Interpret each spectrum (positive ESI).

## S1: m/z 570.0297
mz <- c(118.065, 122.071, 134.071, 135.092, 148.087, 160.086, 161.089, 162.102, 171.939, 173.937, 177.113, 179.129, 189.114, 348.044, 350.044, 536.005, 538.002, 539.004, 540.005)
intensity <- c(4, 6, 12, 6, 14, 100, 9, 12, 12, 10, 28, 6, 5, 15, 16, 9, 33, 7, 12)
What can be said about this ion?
Mass differences fit CH4O to 538.002. By mass alone: 160.086 C9H10N3+, 148.087 C8H10N3+, 135.092 C8H11N2+, 134.071 C7H8N3+, 122.071 C6H8N3+. RT 6.7 min.

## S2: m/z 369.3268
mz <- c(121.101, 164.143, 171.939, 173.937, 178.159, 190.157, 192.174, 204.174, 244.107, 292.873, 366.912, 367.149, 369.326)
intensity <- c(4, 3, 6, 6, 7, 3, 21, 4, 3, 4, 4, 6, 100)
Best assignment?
Ion C25H41N2+, likely [M+H]+ of C25H40N2; structure open. This scan alone may not settle the call. (p = 0.86). RT 6.8 min.
Peak formulas, by exact mass: 121.101 C9H13+ | 164.143 C11H18N+ | 178.159 C12H20N+ (loss of C13H21N) | 192.174 C13H22N+ (loss of C12H19N) | 204.174 C14H22N+ (loss of C11H19N) | 369.326 C25H41N2+ (precursor)
Possible structures for C25H40N2 [M+H]+ (probability): Haliclonadiamine, C1=CC2C(CC3CCCCC32)NCCCNC2CC3CCCCC3C2C=C1: 0.07 | 1,4-bis(2-adamantyl)-1,4-diazepane, C1CN(C2C3CC4CC(C3)CC2C4)CCN(C2C3CC4CC(C3)CC2C4)C1: 0.04 | 1,3-bis(1-tricyclo[5.3.1.03,9]undecanyl)imidazolidine, C1CC2CC3CC(N4CCN(C56CC7CCCC(C5)C(C7)C6)C4)(C2)CC3C1: 0.04 | not listed: 0.85

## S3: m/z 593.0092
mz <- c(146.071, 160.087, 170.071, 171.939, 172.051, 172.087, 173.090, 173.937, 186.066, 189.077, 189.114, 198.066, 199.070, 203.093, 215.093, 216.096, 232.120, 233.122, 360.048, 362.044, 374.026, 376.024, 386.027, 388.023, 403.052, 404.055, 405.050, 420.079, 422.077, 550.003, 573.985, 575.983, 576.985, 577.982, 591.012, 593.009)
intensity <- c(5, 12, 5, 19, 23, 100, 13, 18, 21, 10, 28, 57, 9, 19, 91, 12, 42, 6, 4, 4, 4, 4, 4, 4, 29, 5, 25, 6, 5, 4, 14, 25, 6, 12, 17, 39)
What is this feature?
Mass differences fit NH3 to 575.983. By mass alone: 146.071 C8H8N3+. RT 7.4 min.

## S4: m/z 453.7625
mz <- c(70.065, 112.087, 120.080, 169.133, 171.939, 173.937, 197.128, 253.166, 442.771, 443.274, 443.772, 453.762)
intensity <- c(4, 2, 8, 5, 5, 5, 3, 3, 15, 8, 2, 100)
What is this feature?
By mass alone: 120.080 C8H10N+, 112.087 C5H10N3+, 70.065 C4H8N+. Commonly read as 120.080 (phenylalanine immonium), 70.065 (proline immonium), though other structures fit. RT 6.9 min.

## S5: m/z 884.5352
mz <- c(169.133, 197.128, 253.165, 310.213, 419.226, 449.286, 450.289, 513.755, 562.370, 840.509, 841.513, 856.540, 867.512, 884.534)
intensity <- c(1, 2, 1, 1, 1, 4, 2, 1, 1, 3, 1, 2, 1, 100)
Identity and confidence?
Mass differences fit NH3 to 867.512, CO to 856.540. RT 6.8 min.

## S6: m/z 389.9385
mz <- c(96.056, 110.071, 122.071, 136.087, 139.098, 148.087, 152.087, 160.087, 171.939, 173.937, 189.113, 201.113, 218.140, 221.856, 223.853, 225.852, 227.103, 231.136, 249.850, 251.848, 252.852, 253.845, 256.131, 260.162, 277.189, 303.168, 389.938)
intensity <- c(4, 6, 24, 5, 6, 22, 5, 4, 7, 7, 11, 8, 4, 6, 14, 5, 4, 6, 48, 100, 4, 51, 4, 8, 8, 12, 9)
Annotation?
By mass alone: 139.098 C6H11N4+, 122.071 C6H8N3+. RT 7.0 min.

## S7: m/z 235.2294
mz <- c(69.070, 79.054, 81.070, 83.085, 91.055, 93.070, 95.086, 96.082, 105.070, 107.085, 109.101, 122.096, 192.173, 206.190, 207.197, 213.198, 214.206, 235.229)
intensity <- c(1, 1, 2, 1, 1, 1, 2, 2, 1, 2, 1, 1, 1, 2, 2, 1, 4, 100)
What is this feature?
Mass differences fit C2H4 to 207.197. RT 7.3 min.

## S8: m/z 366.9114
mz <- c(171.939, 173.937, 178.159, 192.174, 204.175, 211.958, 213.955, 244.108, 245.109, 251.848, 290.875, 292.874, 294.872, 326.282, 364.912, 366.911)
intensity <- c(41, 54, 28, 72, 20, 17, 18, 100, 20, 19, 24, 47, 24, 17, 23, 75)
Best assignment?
Likely inorganic or metal-containing ion. This scan alone may not settle the call. (p = 0.78). RT 6.8 min.

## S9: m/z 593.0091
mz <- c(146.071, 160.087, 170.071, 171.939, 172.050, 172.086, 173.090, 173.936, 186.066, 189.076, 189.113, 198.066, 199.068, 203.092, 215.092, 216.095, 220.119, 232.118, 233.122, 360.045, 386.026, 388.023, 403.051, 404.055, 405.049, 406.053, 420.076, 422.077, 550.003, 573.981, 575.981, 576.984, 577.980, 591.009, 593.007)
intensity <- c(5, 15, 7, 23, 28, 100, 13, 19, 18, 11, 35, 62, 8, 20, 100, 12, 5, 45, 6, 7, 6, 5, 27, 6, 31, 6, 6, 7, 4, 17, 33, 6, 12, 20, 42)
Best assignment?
Mass differences fit NH3 to 575.981. By mass alone: 172.086 C10H10N3+, 160.087 C9H10N3+. RT 7.3 min.

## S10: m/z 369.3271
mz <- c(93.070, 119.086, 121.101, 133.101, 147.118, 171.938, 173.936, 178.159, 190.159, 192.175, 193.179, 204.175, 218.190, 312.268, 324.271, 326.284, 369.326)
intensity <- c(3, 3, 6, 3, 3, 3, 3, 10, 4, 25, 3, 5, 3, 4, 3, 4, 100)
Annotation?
Ion C25H41N2+, likely [M+H]+ of C25H40N2; structure open. (p = 0.74). RT 7.5 min.
Peak formulas, by exact mass: 93.070 C7H9+ | 119.086 C9H11+ | 121.101 C9H13+ | 133.101 C10H13+ | 147.118 C11H15+ | 178.159 C12H20N+ (loss of C13H21N) | 190.159 C13H20N+ (loss of C12H21N) | 192.175 C13H22N+ (loss of C12H19N) | 204.175 C14H22N+ (loss of C11H19N) | 218.190 C15H24N+ (loss of C10H17N) | 312.268 C22H34N+ (loss of C3H7N) | 324.271 C23H34N+ (loss of C2H7N) | 326.284 C23H36N+ (loss of C2H5N) | 369.326 C25H41N2+ (precursor)
Possible structures for C25H40N2 [M+H]+ (probability): Haliclonadiamine, C1=CC2C(CC3CCCCC32)NCCCNC2CC3CCCCC3C2C=C1: 0.13 | not listed: 0.87

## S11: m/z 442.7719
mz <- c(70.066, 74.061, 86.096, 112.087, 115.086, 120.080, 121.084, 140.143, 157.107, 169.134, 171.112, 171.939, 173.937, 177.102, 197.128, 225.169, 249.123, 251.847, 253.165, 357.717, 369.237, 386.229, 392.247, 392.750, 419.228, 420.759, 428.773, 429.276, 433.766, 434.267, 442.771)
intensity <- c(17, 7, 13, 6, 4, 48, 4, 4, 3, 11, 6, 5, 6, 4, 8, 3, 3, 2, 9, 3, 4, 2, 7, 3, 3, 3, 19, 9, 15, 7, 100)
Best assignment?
By mass alone: 140.143 C9H18N+, 120.080 C8H10N+, 115.086 C5H11N2O+, 112.087 C5H10N3+, 86.096 C5H12N+, 74.061 C3H8NO+, 70.066 C4H8N+. Commonly read as 120.080 (phenylalanine immonium), 86.096 (leucine or isoleucine immonium), 70.066 (proline immonium), though other structures fit. RT 6.8 min.

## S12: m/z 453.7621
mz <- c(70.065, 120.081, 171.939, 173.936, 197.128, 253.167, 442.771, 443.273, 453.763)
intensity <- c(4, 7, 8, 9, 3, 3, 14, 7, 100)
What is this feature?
By mass alone: 120.081 C8H10N+, 70.065 C4H8N+. Commonly read as 120.081 (phenylalanine immonium), 70.065 (proline immonium), though other structures fit. RT 6.8 min.

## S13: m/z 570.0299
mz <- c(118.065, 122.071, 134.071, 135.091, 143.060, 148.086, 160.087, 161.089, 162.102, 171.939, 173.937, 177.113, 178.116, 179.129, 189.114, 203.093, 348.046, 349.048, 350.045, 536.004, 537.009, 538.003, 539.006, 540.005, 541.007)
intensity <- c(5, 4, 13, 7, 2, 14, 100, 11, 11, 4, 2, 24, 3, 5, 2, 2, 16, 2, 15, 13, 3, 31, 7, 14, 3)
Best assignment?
Mass differences fit CH4O to 538.003. By mass alone: 160.087 C9H10N3+, 148.086 C8H10N3+, 134.071 C7H8N3+, 118.065 C8H8N+. RT 6.7 min.

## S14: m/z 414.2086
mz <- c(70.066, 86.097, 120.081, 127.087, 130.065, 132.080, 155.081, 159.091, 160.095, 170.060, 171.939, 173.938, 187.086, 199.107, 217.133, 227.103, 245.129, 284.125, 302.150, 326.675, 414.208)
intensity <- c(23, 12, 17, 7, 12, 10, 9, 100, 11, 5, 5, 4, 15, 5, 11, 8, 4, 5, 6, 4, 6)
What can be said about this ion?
By mass alone: 159.091 C10H11N2+, 132.080 C9H10N+, 130.065 C9H8N+, 120.081 C8H10N+, 86.097 C5H12N+, 70.066 C4H8N+. Commonly read as 159.091 (tryptophan immonium), 120.081 (phenylalanine immonium), 70.066 (proline immonium), though other structures fit. RT 7.5 min.

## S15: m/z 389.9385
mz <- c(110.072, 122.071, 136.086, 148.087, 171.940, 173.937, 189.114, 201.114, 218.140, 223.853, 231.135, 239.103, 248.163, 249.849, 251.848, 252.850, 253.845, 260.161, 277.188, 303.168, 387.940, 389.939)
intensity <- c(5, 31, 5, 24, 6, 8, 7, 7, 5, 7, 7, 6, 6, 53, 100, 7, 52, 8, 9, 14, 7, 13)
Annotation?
By mass alone: 148.087 C8H10N3+, 136.086 C7H10N3+. RT 7.0 min.

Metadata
Sample origin: Axinella (sponge)
Study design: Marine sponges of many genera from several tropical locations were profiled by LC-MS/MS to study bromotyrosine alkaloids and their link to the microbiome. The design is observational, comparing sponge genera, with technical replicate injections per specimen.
This injection: method: C18 reversed phase, positive ESI, Bruker ImpactII Qq-TOF; material: frozen sponge tissue; extract: dichloromethane-methanol (1:1); setting: Solomon Islands
Project: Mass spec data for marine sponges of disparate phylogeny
